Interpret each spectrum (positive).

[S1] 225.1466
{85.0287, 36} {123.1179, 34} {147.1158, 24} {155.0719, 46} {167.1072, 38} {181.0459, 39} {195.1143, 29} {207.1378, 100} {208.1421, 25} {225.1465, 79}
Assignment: The ion is C13H21O3+. A better scan would help confirm this. Observed at 142 s.

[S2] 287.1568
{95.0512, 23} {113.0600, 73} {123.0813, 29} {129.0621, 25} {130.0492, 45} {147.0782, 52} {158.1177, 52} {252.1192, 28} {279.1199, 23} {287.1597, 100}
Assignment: Ion C13H23N2O5+, likely [M+H]+ of C13H22N2O5; structure open. Class: Carboxylic acids and derivatives. A better scan would help confirm this. Observed at 143 s.
Peaks:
  287.1597 = C13H23N2O5+ (precursor)
  158.1177 = C8H16NO2+
  147.0782 = C5H11N2O3+
  130.0492 = C5H8NO3+
  123.0813 = C8H11O+
  113.0600 = C6H9O2+

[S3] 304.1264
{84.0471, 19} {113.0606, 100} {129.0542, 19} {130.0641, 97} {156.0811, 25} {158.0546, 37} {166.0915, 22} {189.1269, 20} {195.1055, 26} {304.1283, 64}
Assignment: Tentatively indol-3-ylacetylglutamine, NC(=O)CCC(NC(=O)Cc1c[nH]c2ccccc12)C(=O)O (C15H17N3O4, [M+H]+). A better scan would help confirm this. Observed at 144 s.
Ranked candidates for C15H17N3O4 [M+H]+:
  54% indol-3-ylacetylglutamine, NC(=O)CCC(NC(=O)Cc1c[nH]c2ccccc12)C(=O)O
  5% NC(=O)CCC(NC(=O)Cc1cc2ccccc2[nH]1)C(=O)O
  41% something else
Peaks:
  304.1283 = C15H18N3O4+ (precursor)
  189.1269 = C13H17O+
  158.0546 = C5H8N3O3+
  156.0811 = C11H10N+
  130.0641 = C9H8N+
  129.0542 = C6H9O3+
  113.0606 = C6H9O2+

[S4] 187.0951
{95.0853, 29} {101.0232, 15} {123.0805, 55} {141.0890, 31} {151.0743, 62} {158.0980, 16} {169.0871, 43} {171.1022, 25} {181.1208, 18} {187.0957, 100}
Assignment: Ion C9H15O4+, likely [M+H]+ of C9H14O4; structure open. Observed at 146 s.
Peaks:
  187.0957 = C9H15O4+ (precursor)
  169.0871 = C9H13O3+ loss of H2O
  151.0743 = C9H11O2+ loss of 2 H2O
  123.0805 = C8H11O+ loss of CH2O2 + H2O
  101.0232 = C4H5O3+ loss of C5H10O
  95.0853 = C7H11+ loss of C2H4O4

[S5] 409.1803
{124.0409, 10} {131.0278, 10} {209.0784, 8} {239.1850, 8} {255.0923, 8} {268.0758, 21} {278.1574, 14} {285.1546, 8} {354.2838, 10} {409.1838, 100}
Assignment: Tentative composition C19H30NaO8+. Another ion of the same compound would help confirm this. Observed at 146 s.

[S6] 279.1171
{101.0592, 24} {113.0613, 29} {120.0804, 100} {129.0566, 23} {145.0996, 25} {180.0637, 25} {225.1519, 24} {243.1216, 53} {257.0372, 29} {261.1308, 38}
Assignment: Small ions: 113.0613 C6H9O2+. Observed at 147 s.

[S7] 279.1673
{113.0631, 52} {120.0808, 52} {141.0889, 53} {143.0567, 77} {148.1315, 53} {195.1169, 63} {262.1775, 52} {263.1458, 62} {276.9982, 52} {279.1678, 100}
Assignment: Tentative composition C15H23N2O3+. A better scan would help confirm this. Much of the strong signal is not assigned to this ion. Observed at 148 s.

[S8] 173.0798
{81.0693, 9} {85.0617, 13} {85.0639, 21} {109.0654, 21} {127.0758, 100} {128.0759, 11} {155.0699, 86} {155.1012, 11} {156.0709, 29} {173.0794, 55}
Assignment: Ion C8H13O4+, likely [M+H]+ of C8H12O4; structure open. A better scan would help confirm this. Observed at 149 s.
Peaks:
  173.0794 = C8H13O4+ (precursor)
  155.0699 = C8H11O3+ loss of H2O
  127.0758 = C7H11O2+ loss of CH2O2
  109.0654 = C7H9O+ loss of CH2O2 + H2O
  85.0639 = C5H9O+ loss of C3H4O3
  81.0693 = C6H9+ loss of C2H4O4

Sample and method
Sample origin: Homo sapiens
Acquired on: maXis
Sample metadata: method: reverse phase C18, positive ESI, Maxis Impact II; clinical group: healthy; time: Week 3; material: skin swab, armpit
Title: Lululemon clothes study
Accession: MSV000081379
